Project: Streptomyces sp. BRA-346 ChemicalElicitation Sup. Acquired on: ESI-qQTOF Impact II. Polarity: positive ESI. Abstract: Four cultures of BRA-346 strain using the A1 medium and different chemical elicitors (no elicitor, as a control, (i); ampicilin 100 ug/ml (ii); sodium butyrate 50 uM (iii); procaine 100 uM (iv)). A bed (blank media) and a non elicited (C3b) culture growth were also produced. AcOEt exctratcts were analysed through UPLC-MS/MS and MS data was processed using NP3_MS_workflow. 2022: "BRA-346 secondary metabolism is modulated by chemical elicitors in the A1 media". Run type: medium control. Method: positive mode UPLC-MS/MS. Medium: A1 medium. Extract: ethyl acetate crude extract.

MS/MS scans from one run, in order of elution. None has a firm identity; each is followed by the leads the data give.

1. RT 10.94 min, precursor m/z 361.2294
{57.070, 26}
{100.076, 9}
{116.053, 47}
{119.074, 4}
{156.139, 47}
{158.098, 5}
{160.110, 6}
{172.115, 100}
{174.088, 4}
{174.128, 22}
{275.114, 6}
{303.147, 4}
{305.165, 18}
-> Small ions: 174.128 C12H16N+, 57.070 C4H9+. No formula scored well. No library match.

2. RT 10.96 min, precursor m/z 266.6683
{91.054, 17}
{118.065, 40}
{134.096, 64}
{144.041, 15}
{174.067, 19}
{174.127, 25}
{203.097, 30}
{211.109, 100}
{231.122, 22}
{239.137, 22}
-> No formula scored well. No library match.

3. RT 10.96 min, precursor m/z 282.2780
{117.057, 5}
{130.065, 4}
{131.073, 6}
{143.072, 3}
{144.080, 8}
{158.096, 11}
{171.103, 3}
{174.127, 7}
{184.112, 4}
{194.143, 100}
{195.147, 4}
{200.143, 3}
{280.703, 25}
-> Composition C18H36NO+; not identified further. This scan alone may not settle the call. Some main peaks are unassigned, so the spectrum may be mixed.

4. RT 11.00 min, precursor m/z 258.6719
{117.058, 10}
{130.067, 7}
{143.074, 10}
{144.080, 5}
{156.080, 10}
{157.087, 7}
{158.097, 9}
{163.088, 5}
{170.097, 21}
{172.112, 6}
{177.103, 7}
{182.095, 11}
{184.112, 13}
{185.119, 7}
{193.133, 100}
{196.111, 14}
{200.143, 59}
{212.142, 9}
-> No formula scored well. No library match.

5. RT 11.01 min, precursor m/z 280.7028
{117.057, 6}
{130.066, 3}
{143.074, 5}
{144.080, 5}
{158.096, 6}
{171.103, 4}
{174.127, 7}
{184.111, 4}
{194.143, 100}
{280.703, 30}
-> No formula scored well. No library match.

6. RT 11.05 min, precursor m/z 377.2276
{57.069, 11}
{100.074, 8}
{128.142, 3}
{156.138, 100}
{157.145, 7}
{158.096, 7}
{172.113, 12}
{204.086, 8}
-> Small ions: 158.096 C11H12N+, 57.069 C4H9+. No formula scored well. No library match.

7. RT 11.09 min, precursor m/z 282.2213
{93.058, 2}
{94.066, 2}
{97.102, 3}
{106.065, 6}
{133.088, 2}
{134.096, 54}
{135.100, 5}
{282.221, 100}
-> [M+H]+ of C20H27N; best candidate, uncertain: N-phenyl-4-(2,4,4-trimethylpentan-2-yl)aniline, CC(C)(C)CC(C)(C)c1ccc(Nc2ccccc2)cc1. Class: Benzene and substituted derivatives. Estimated probability 0.56.
Peak assignments: 282.221: C20H28N+ precursor | 134.096: C9H12N+ (loss of C11H16) | 106.065: C7H8N+ (loss of C13H20) | 97.102: C7H13+ (loss of C13H15N)
Candidates for C20H27N [M+H]+, with the chance of each: N-phenyl-4-(2,4,4-trimethylpentan-2-yl)aniline, CC(C)(C)CC(C)(C)c1ccc(Nc2ccccc2)cc1 (56%) | DBDPA, CC(C)(C)c1ccc(Nc2ccc(C(C)(C)C)cc2)cc1 (10%) | 4-(2-methylheptan-2-yl)-N-phenylaniline, CCCCCC(C)(C)c1ccc(Nc2ccccc2)cc1 (6%) | not listed (28%)

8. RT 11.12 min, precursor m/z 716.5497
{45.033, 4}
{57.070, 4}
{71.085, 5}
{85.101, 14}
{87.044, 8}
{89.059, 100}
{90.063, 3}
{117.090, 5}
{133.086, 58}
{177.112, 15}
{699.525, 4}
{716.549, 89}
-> [M+NH4]+ of C36H74O12; a weak lead is CCCCCCCCCCCCCCOCCOCCOCCOCCOCCOCCOCCOCCOCCOCCOCCO or something close to it. Class: Organooxygen compounds. Estimated probability 0.55.
Peak assignments: 716.549: C36H78NO12+ precursor | 177.112: C8H17O4+ | 133.086: C6H13O3+ | 117.090: C6H13O2+ | 89.059: C4H9O2+ | 87.044: C4H7O2+ | 85.101: C6H13+ | 71.085: C5H11+ | 57.070: C4H9+ | 45.033: C2H5O+
Candidates for C36H74O12 [M+NH4]+, with the chance of each: CCCCCCCCCCCCCCOCCOCCOCCOCCOCCOCCOCCOCCOCCOCCOCCO (55%) | not listed (45%)
